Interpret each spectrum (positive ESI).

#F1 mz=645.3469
**very strong [60-100%]** 86.097 [C5H12N+]
**strong [25-60%]** 70.066 [C4H8N+]	72.081 [C4H10N+]	102.055 [C4H8NO2+]	157.134 [C8H17N2O+]	185.129 [C9H17N2O2+]	201.087 [C8H13N2O4+]	314.171 [C14H24N3O5+]
**medium [5-25%]** 84.045 [C4H6NO+]	84.081 [C5H10N+]	101.071 [C4H9N2O+]	110.071 [C5H8N3+]	120.081 [C8H10N+]	129.102	130.050 [C5H8NO3+]	136.076 [C8H10NO+]	155.082 [C7H11N2O2+]	197.129 [C10H17N2O2+]	214.119 [C9H16N3O3+]	215.139 [C10H19N2O3+]	225.124 [C11H17N2O3+]	243.134 [C11H19N2O4+]
Assignment: Best ion formula, uncertain: C28H49N6O11+. Retention time: 2.7 min.

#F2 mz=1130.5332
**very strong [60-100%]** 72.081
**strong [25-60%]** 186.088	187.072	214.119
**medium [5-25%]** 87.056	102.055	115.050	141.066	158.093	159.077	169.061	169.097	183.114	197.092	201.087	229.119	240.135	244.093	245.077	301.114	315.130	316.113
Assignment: Fragments with one fitting formula: 169.097 C8H13N2O2+, 169.061 C7H9N2O3+, 159.077 C6H11N2O3+, 158.093 C6H12N3O2+, 141.066 C6H9N2O2+, 115.050 C4H7N2O2+, 102.055 C4H8NO2+, 87.056 C3H7N2O+, 72.081 C4H10N+. No formula scored well. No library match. Retention time: 2.7 min.

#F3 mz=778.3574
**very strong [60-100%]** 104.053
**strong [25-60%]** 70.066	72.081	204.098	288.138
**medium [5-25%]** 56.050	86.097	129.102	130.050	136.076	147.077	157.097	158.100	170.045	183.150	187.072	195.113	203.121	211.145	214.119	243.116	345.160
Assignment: Fragments with one fitting formula: 157.097 C7H13N2O2+, 147.077 C5H11N2O3+, 136.076 C8H10NO+, 130.050 C5H8NO3+, 86.097 C5H12N+, 72.081 C4H10N+, 70.066 C4H8N+, 56.050 C3H6N+. Possible markers: 70.066 (proline immonium). No formula scored well. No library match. Retention time: 2.7 min.

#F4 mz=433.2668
**very strong [60-100%]** 86.097 [C5H12N+]
**medium [5-25%]** 70.066 [C4H8N+]	72.081 [C4H10N+]	116.071 [C5H10NO2+]	143.082 [C6H11N2O2+]	161.092 [C6H13N2O3+]	171.077 [C7H11N2O3+]	189.087 [C7H13N2O4+]	245.186 [C12H25N2O3+ (C7H12N2O4 lost)]	284.160 [C13H22N3O4+ (C6H15NO3 lost)]
**weak [0-5%]** 60.045 [C2H6NO+]	84.081 [C5H10N+]	98.060	110.071 [C5H8N3+]	120.081 [C8H10N+]	129.102	187.145
Assignment: C19H37N4O7+; most likely C19H36N4O7 as [M+H]+. No structure assigned. This scan alone may not settle the call. Retention time: 2.7 min.
Possible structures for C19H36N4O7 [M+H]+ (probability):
  CC(C)CC(NC(=O)C(NC(=O)C(N)C(C)O)C(C)C)C(=O)NC(C(=O)O)C(C)O (in silico): 7%
  CCC(C)C(NC(=O)C(NC(=O)C(N)C(C)O)C(C)C)C(=O)NC(C(=O)O)C(C)O (in silico): 3%
  something else: 90%

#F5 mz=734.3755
**very strong [60-100%]** 70.066 [C4H8N+]	183.150 [C10H19N2O+]
**strong [25-60%]** 136.076 [C8H10NO+]	186.124 [C8H16N3O2+]	211.145 [C11H19N2O2+]	311.124 [C14H19N2O6+]	521.262 [C25H37N4O8+]
**medium [5-25%]** 72.081 [C4H10N+]	84.044 [C4H6NO+]	86.097 [C5H12N+]	141.102 [C7H13N2O+]	148.061 [C5H10NO4+]	169.097 [C8H13N2O2+]	214.119 [C9H16N3O3+]	249.159	311.171	374.208
**weak [0-5%]** 84.081 [C5H10N+]	127.087 [C6H11N2O+]	129.103	184.153	187.108 [C8H15N2O3+]
Assignment: C34H52N7O11+; most likely C34H51N7O11 as [M+H]+. No structure assigned. Retention time: 2.7 min.

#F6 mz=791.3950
**very strong [60-100%]** 70.066 [C4H8N+]	183.150 [C10H19N2O+]
**strong [25-60%]** 136.076 [C8H10NO+]	186.124 [C8H16N3O2+]	211.145 [C11H19N2O2+]
**medium [5-25%]** 72.081 [C4H10N+]	86.097 [C5H12N+]	141.103 [C7H13N2O+]	169.098 [C8H13N2O2+]	187.072 [C7H11N2O4+]	214.119 [C9H16N3O3+]	265.119 [C13H17N2O4+]	293.113 [C14H17N2O5+]	311.172	368.146 [C16H22N3O7+]	374.208	578.284 [C27H40N5O9+]
**weak [0-5%]** 127.086	184.153	212.148	249.161 [C14H21N2O2+]	503.249
Assignment: C36H55N8O12+; most likely C36H54N8O12 as [M+H]+. No structure assigned. Retention time: 2.7 min.

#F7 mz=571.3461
**very strong [60-100%]** 70.066 [C4H8N+]
**strong [25-60%]** 86.097 [C5H12N+]	101.071 [C4H9N2O+]	226.119 [C10H16N3O3+]
**medium [5-25%]** 72.081 [C4H10N+]	84.045 [C4H6NO+]	84.081 [C5H10N+]	110.072 [C5H8N3+]	115.087 [C5H11N2O+]	129.102	132.102 [C6H14NO2+]	183.150 [C10H19N2O+]	185.092 [C8H13N2O3+]	198.124 [C9H16N3O2+]	211.144 [C11H19N2O2+]	327.166 [C14H23N4O5+]	343.199	440.253	458.262 [C20H36N5O7+ (C6H11NO lost)]	571.346 [C26H47N6O8+ precursor]
**weak [0-5%]** 212.103 [C9H14N3O3+]	339.204 [C16H27N4O4+]
Assignment: Best ion formula, uncertain: C26H47N6O8+. Retention time: 2.7 min.

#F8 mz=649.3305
**very strong [60-100%]** 70.066 [C4H8N+]	72.081 [C4H10N+]	86.097 [C5H12N+]	120.081 [C8H10N+]	129.102
**strong [25-60%]** 84.045 [C4H6NO+]	84.081 [C5H10N+]	203.103 [C8H15N2O4+]
**medium [5-25%]** 60.045 [C2H6NO+]	87.056 [C3H7N2O+]	101.071 [C4H9N2O+]	102.055 [C4H8NO2+]	110.071 [C5H8N3+]	124.087 [C6H10N3+]	130.050 [C5H8NO3+]	136.076 [C8H10NO+]	157.097 [C7H13N2O2+]	169.097 [C8H13N2O2+]	172.072 [C6H10N3O3+]	226.120 [C10H16N3O3+]	271.141 [C11H19N4O4+]	319.142 [C16H15N8+]
Assignment: Best ion formula, uncertain: C29H45N8O9+. This scan alone may not settle the call. Retention time: 2.7 min.

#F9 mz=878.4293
**very strong [60-100%]** 70.066 [C4H8N+]	86.097 [C5H12N+]	136.076 [C8H10NO+]
**strong [25-60%]** 72.081 [C4H10N+]	129.103	213.088
**medium [5-25%]** 84.045 [C4H6NO+]	84.081 [C5H10N+]	87.056 [C3H7N2O+]	110.072 [C5H8N3+]	120.081 [C8H10N+]	171.114 [C8H15N2O2+]	183.113 [C9H15N2O2+]	185.092 [C8H13N2O3+]	186.123 [C8H16N3O2+]	201.125 [C9H17N2O3+]	214.119 [C9H16N3O3+]	221.094	278.114 [C13H16N3O4+]	296.124 [C13H18N3O5+]	314.136	431.215
Assignment: C39H60N9O14+; most likely C39H59N9O14 as [M+H]+. No structure assigned. Retention time: 2.7 min.

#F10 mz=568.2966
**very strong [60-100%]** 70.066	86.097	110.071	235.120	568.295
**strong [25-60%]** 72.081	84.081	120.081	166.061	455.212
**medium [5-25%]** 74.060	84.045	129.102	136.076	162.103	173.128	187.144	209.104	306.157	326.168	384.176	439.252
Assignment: Fragments with one fitting formula: 162.103 C9H12N3+, 136.076 C8H10NO+, 120.081 C8H10N+, 110.071 C5H8N3+, 86.097 C5H12N+, 84.081 C5H10N+, 84.045 C4H6NO+, 74.060 C3H8NO+, 72.081 C4H10N+, 70.066 C4H8N+. Possible markers: 136.076 (tyrosine immonium), 120.081 (phenylalanine immonium), 110.071 (histidine immonium). No formula scored well. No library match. Retention time: 2.8 min.

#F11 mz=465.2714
**very strong [60-100%]** 86.097 [C5H12N+]	120.081 [C8H10N+]	136.076 [C8H10NO+]	235.144 [C13H19N2O2+]
**strong [25-60%]** 70.066 [C4H8N+]	72.081 [C4H10N+]	263.139 [C14H19N2O3+]
**medium [5-25%]** 84.045 [C4H6NO+]	84.081 [C5H10N+]	101.071 [C4H9N2O+]	102.055 [C4H8NO2+]	104.053	110.072 [C5H8N3+]	129.102	132.102 [C6H14NO2+]	143.119 [C7H15N2O+]	157.134 [C8H17N2O+]	201.124 [C9H17N2O3+]	203.140 [C9H19N2O3+]	229.118 [C10H17N2O4+]	235.109 [C12H15N2O3+]	237.123 [C12H17N2O3+]
Assignment: Best ion formula, uncertain: C23H37N4O6+. Retention time: 2.8 min.

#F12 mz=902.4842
**very strong [60-100%]** 70.065 [C4H8N+]	86.097 [C5H12N+]	304.151 [C12H22N3O6+]
**strong [25-60%]** 173.092 [C7H13N2O3+]	185.093 [C8H13N2O3+]	185.128 [C9H17N2O2+]	197.129 [C10H17N2O2+]	215.139 [C10H19N2O3+]	225.124 [C11H17N2O3+]	268.166 [C13H22N3O3+]	286.177	308.161	326.172	375.187	397.208	415.220	486.256
**medium [5-25%]** 74.060 [C3H8NO+]	145.098 [C6H13N2O2+]	201.087 [C8H13N2O4+]	243.134 [C11H19N2O4+]	468.245
Assignment: Best ion formula, uncertain: C39H68N9O15+. Retention time: 2.8 min.

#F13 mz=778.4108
**very strong [60-100%]** 70.065 [C4H8N+]	86.097 [C5H12N+]
**strong [25-60%]** 72.081 [C4H10N+]	84.081 [C5H10N+]	104.053	110.072 [C5H8N3+]	120.081 [C8H10N+]	129.102
**medium [5-25%]** 56.050 [C3H6N+]	84.045 [C4H6NO+]	136.076 [C8H10NO+]	157.098 [C7H13N2O2+]	171.113 [C8H15N2O2+]	172.072 [C6H10N3O3+]	183.150 [C10H19N2O+]	197.130	229.154	285.156	288.137	336.164 [C10H22N7O6+]	380.192	778.406 [C35H56N9O11+ precursor]
Assignment: Best ion formula, uncertain: C35H56N9O11+. Another ion of the same compound would help confirm this. Retention time: 2.8 min.

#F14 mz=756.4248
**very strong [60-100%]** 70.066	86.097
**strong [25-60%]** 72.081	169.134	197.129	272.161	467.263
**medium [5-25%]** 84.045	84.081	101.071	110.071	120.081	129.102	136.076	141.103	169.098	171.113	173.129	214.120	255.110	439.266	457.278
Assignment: Fragments with one fitting formula: 173.129 C8H17N2O2+, 171.113 C8H15N2O2+, 169.134 C9H17N2O+, 169.098 C8H13N2O2+, 141.103 C7H13N2O+, 136.076 C8H10NO+, 120.081 C8H10N+, 110.071 C5H8N3+, 101.071 C4H9N2O+, 86.097 C5H12N+, 84.081 C5H10N+, 84.045 C4H6NO+, 72.081 C4H10N+, 70.066 C4H8N+. Possible markers: 110.071 (histidine immonium), 86.097 (leucine or isoleucine immonium), 70.066 (proline immonium). No formula scored well. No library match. Retention time: 2.8 min.

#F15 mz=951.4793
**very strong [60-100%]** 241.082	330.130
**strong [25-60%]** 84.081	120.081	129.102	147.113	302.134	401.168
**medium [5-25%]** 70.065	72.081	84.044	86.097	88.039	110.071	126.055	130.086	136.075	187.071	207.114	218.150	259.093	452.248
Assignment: Fragments with one fitting formula: 147.113 C6H15N2O2+, 130.086 C6H12NO2+, 126.055 C6H8NO2+, 120.081 C8H10N+, 110.071 C5H8N3+, 88.039 C3H6NO2+, 86.097 C5H12N+, 84.081 C5H10N+, 84.044 C4H6NO+, 72.081 C4H10N+, 70.065 C4H8N+. Possible markers: 120.081 (phenylalanine immonium), 86.097 (leucine or isoleucine immonium), 84.081 (lysine or pipecolate immonium). No formula scored well. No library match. Retention time: 2.8 min.

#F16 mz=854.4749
**very strong [60-100%]** 70.066 [C4H8N+]	86.097 [C5H12N+]
**strong [25-60%]** 84.045 [C4H6NO+]	101.071 [C4H9N2O+]	110.072 [C5H8N3+]	120.081 [C8H10N+]	136.076 [C8H10NO+]	200.103 [C8H14N3O3+]
**medium [5-25%]** 72.081 [C4H10N+]	84.081 [C5H10N+]	89.071 [C3H9N2O+]	129.103	155.082 [C7H11N2O2+]	171.113 [C8H15N2O2+]	183.077 [C8H11N2O3+]	183.113 [C9H15N2O2+]	197.129 [C10H17N2O2+]	200.140 [C9H18N3O2+]	209.140 [C10H17N4O+]	213.088	228.135 [C10H18N3O3+]	243.110
Assignment: C37H64N11O12+; most likely C37H63N11O12 as [M+H]+. No structure assigned. This scan alone may not settle the call. Retention time: 2.9 min.

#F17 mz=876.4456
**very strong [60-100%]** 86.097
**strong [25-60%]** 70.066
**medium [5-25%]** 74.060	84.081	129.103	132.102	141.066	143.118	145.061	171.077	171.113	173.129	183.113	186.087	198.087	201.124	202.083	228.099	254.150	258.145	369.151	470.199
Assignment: Fragments with one fitting formula: 173.129 C8H17N2O2+, 171.077 C7H11N2O3+, 145.061 C5H9N2O3+, 143.118 C7H15N2O+, 141.066 C6H9N2O2+, 132.102 C6H14NO2+, 86.097 C5H12N+, 84.081 C5H10N+, 74.060 C3H8NO+, 70.066 C4H8N+. Possible markers: 70.066 (proline immonium). No formula scored well. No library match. Retention time: 2.9 min.

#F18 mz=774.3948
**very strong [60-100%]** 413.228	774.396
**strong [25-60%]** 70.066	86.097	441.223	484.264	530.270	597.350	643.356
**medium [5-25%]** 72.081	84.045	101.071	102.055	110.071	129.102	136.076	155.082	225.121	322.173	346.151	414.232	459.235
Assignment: Fragments with one fitting formula: 155.082 C7H11N2O2+, 136.076 C8H10NO+, 110.071 C5H8N3+, 102.055 C4H8NO2+, 101.071 C4H9N2O+, 86.097 C5H12N+, 84.045 C4H6NO+, 72.081 C4H10N+, 70.066 C4H8N+. Possible markers: 86.097 (leucine or isoleucine immonium), 70.066 (proline immonium). No formula scored well. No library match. Retention time: 2.9 min.

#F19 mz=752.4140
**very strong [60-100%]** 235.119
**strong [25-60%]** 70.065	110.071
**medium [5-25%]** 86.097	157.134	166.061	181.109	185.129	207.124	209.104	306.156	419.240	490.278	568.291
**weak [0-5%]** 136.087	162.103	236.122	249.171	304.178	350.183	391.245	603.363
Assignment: Fragments with one fitting formula: 157.134 C8H17N2O+, 110.071 C5H8N3+, 86.097 C5H12N+, 70.065 C4H8N+. Possible markers: 110.071 (histidine immonium), 70.065 (proline immonium). No formula scored well. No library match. Retention time: 2.9 min.

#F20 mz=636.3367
**very strong [60-100%]** 72.081 [C4H10N+]	86.097 [C5H12N+]
**strong [25-60%]** 70.066 [C4H8N+]	129.102
**medium [5-25%]** 84.045 [C4H6NO+]	84.081 [C5H10N+]	102.055 [C4H8NO2+]	110.072 [C5H8N3+]	120.081 [C8H10N+]	136.076 [C8H10NO+]	145.061 [C5H9N2O3+]	166.086 [C9H12NO2+]	171.113 [C8H15N2O2+]	184.072 [C7H10N3O3+]	202.082 [C7H12N3O4+]	259.104 [C9H15N4O5+]	273.155 [C11H21N4O4+]	330.178 [C13H24N5O5+]	340.162 [C14H22N5O5+]	358.173 [C14H24N5O6+]	443.264	453.247 [C20H33N6O6+ (C9H13NO3 lost)]
Assignment: Best ion formula, uncertain: C29H46N7O9+. Retention time: 2.9 min.

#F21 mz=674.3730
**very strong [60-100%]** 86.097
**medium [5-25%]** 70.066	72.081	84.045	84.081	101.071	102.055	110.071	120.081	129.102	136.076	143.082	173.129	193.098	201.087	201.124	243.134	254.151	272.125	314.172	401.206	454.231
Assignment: Fragments with one fitting formula: 173.129 C8H17N2O2+, 143.082 C6H11N2O2+, 136.076 C8H10NO+, 120.081 C8H10N+, 110.071 C5H8N3+, 102.055 C4H8NO2+, 101.071 C4H9N2O+, 86.097 C5H12N+, 84.081 C5H10N+, 84.045 C4H6NO+, 72.081 C4H10N+, 70.066 C4H8N+. Possible markers: 86.097 (leucine or isoleucine immonium), 70.066 (proline immonium). No formula scored well. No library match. Retention time: 2.9 min.

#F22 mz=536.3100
**very strong [60-100%]** 86.097 [C5H12N+]	120.081 [C8H10N+]
**strong [25-60%]** 70.066 [C4H8N+]	72.081 [C4H10N+]	84.045 [C4H6NO+]	101.071 [C4H9N2O+]	233.165 [C14H21N2O+]	261.160 [C15H21N2O2+]
**medium [5-25%]** 84.081 [C5H10N+]	102.055 [C4H8NO2+]	110.071 [C5H8N3+]	118.086 [C5H12NO2+]	129.102	131.082 [C5H11N2O2+]	143.118 [C7H15N2O+]	159.077 [C6H11N2O3+]	166.086 [C9H12NO2+]	197.129 [C10H17N2O2+]	205.118 [C8H17N2O4+]	215.139 [C10H19N2O3+]	276.132	277.118
Assignment: C26H42N5O7+; most likely C26H41N5O7 as [M+H]+. No structure assigned. Retention time: 3.0 min.

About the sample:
Organism: Mus musculus
Instrument: Q Exactive
Study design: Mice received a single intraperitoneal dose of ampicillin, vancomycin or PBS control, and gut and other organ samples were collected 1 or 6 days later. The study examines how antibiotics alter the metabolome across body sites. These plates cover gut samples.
Extract: methanol-water (1:1)
Method: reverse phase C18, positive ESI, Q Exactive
Material: colon
Study: ABX 3D Mouse Plates 1-16
Keywords: 3DMouse
